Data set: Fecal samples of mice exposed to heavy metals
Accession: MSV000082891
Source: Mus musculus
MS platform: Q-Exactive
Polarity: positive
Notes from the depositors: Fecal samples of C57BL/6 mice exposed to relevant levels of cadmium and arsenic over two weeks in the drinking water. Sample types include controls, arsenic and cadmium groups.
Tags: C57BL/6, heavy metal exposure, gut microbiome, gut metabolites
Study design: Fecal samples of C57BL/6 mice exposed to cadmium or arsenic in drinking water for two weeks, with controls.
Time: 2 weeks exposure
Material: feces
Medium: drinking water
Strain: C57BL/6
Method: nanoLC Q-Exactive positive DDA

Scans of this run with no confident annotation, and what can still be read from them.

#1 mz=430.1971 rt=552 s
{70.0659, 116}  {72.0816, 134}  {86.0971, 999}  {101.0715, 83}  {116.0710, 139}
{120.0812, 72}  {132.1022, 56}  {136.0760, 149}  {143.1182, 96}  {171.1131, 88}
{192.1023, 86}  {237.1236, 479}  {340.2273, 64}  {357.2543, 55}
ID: By mass alone: 120.0812 C8H10N+, 116.0710 C5H10NO2+, 101.0715 C4H9N2O+, 86.0971 C5H12N+, 72.0816 C4H10N+, 70.0659 C4H8N+. Ranked ion formulas (unconfirmed): C22H28N3O6+ 0.33. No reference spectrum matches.

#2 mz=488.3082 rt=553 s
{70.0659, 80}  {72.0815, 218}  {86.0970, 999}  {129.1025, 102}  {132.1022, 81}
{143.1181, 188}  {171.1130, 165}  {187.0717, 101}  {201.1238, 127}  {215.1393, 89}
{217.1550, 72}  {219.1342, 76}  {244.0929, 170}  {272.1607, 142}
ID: Ion C22H42N5O7+, likely [M+H]+ of C22H41N5O7; structure open. A better scan would help confirm this. Estimated probability 0.85.
Peaks:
70.0659 = C4H8N+
72.0815 = C4H10N+
86.0970 = C5H12N+
129.1025 = C6H13N2O+
132.1022 = C6H14NO2+
143.1181 = C7H15N2O+
171.1130 = C8H15N2O2+
187.0717 = C7H11N2O4+
201.1238 = C9H17N2O3+
215.1393 = C10H19N2O3+
217.1550 = C10H21N2O3+
219.1342 = C9H19N2O4+
244.0929 = C9H14N3O5+
272.1607 = C12H22N3O4+

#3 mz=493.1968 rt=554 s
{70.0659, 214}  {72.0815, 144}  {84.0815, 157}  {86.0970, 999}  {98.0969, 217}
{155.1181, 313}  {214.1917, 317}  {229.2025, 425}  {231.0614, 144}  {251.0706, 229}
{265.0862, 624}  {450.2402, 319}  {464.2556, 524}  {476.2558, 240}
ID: By mass alone: 98.0969 C6H12N+, 86.0970 C5H12N+, 84.0815 C5H10N+, 72.0815 C4H10N+, 70.0659 C4H8N+. No formula scored well. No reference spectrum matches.
